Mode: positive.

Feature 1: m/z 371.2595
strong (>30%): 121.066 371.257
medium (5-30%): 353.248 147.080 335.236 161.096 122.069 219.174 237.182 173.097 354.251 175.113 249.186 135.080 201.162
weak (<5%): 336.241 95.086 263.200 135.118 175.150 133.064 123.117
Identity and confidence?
Tentatively 3-Oxochola-1,4-dien-24-oic Acid, CC(CCC(=O)O)C1CCC2C3CCC4=CC(=O)C=CC4(C)C3CCC12C (C24H34O3, [M+H]+). Class: Steroids and steroid derivatives. Estimated probability 0.63. tR 5.7 min.
Candidates for C24H34O3 [M+H]+, with the chance of each: 3-Oxochola-1,4-dien-24-oic Acid, CC(CCC(=O)O)C1CCC2C3CCC4=CC(=O)C=CC4(C)C3CCC12C: 63%; none of these: 37%
Annotated peaks: 371.257 precursor; 353.248 C24H33O2+ (H2O lost); 335.236 C24H31O+ (2 H2O lost); 249.186 C16H25O2+; 219.174 C15H23O+; 173.097 C12H13O+; 161.096 C11H13O+; 147.080 C10H11O+; 135.080 C9H11O+; 121.066 C8H9O+

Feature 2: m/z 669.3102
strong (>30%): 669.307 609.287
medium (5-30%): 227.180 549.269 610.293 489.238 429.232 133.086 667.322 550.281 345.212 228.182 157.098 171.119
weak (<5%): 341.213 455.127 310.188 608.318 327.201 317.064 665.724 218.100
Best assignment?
Tentative composition C31H50NaO14+. Estimated probability 0.80. tR 5.8 min.
Annotated peaks: 669.307 precursor; 610.293 C29H47NaO12+•; 609.287 C29H46NaO12+ (C2H4O2 lost); 608.318 C30H49NaO11+•; 429.232 C18H37O11+; 327.201 C14H31O8+; 310.188 C19H27NaO2+•; 227.180 C17H23+

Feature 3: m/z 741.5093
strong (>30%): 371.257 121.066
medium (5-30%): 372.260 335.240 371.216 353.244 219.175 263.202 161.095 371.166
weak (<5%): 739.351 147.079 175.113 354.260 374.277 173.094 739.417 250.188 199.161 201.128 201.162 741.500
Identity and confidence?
Tentative composition C48H69O6+. A better scan would help confirm this. Estimated probability 0.85. tR 5.7 min.
Annotated peaks: 741.500 precursor; 371.257 C24H35O3+; 161.095 C11H13O+; 147.079 C10H11O+

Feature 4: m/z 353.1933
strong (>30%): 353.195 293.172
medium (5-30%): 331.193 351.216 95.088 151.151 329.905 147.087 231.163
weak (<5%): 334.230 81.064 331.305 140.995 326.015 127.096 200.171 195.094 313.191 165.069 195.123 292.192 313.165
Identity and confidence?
Tentative composition C17H30NaO6+. tR 5.6 min.

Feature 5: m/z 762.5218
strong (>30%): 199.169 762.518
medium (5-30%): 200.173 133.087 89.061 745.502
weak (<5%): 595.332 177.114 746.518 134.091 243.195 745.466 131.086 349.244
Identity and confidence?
Tentatively CCCCCCCCCC(=O)OCCOCCOCCOCCOCCOCCOCCOCCOCCOCCOCCOCCOCCO (C36H72O15, [M+NH4]+). Another ion of the same compound would help confirm this. Estimated probability 0.55. tR 5.7 min.
Annotated peaks: 762.518 precursor; 199.169 C12H23O2+

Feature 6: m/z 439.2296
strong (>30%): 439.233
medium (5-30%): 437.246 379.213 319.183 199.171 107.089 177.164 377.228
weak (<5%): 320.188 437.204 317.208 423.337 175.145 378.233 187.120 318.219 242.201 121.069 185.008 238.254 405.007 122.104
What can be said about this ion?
Tentative composition C21H36NaO8+. A better scan would help confirm this. tR 5.7 min.

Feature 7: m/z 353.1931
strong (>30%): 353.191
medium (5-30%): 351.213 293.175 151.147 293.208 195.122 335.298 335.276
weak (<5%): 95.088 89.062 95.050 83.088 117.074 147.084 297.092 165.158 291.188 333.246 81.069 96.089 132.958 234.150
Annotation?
Tentative composition C17H30NaO6+. A better scan would help confirm this. tR 5.8 min.

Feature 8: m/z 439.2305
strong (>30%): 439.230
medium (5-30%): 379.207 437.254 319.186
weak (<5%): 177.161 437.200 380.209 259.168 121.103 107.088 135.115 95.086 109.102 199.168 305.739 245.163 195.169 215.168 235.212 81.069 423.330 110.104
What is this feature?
Tentative composition C21H36NaO8+. A better scan would help confirm this. Estimated probability 0.82. tR 5.8 min.
Annotated peaks: 439.230 precursor; 379.207 C19H32NaO6+ (C2H4O2 lost); 319.186 C17H28NaO4+; 199.168 C12H23O2+; 95.086 C7H11+; 81.069 C6H9+

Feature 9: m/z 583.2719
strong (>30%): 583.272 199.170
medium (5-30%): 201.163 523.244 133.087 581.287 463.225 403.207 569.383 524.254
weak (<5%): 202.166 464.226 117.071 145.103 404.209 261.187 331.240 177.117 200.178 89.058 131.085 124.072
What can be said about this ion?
Tentative composition C27H44NaO12+. A better scan would help confirm this. Estimated probability 0.86. tR 5.6 min.
Annotated peaks: 583.272 precursor; 403.207 C21H32NaO6+; 331.240 C25H31+; 201.163 C15H21+; 199.170 C12H23O2+; 131.085 C10H11+

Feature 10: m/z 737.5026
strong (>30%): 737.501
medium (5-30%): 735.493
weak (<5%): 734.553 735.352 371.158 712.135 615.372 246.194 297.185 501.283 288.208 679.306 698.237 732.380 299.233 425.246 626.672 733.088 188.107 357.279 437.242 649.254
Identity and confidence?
The ion is C36H74NaO13+. Another ion of the same compound would help confirm this. tR 5.6 min.

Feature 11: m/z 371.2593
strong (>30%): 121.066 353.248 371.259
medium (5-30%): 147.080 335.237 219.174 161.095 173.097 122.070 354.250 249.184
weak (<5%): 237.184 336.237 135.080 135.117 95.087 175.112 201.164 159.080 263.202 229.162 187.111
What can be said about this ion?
The ion is C24H35O3+. tR 5.7 min.

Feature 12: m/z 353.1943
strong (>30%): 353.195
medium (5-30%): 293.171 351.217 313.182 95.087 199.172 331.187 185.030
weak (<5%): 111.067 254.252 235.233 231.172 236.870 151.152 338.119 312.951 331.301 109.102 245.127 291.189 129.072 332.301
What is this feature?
The ion is C17H30NaO6+. A better scan would help confirm this. tR 5.6 min.

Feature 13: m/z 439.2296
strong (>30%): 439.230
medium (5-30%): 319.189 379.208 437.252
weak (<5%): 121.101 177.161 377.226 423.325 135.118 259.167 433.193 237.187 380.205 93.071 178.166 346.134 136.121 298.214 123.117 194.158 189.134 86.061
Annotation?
Tentative composition C21H36NaO8+. tR 5.8 min.

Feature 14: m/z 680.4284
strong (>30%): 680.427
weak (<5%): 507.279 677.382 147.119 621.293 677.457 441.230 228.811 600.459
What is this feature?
Tentative composition C37H63NO8P+. tR 5.7 min.

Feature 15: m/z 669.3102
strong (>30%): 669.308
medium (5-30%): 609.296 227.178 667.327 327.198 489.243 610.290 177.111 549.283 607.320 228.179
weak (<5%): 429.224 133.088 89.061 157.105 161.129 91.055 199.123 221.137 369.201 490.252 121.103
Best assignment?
Tentative composition C31H50NaO14+. A better scan would help confirm this. tR 5.8 min.

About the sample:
Organism or sample type: Homo sapiens
Instrument: maXis impact HD
Study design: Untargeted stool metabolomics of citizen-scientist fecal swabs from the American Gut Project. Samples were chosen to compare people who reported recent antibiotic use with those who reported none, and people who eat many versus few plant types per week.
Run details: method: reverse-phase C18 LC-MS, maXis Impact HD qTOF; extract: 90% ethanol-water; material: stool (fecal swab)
Dataset: American Gut Phase 1 - Metabolomics
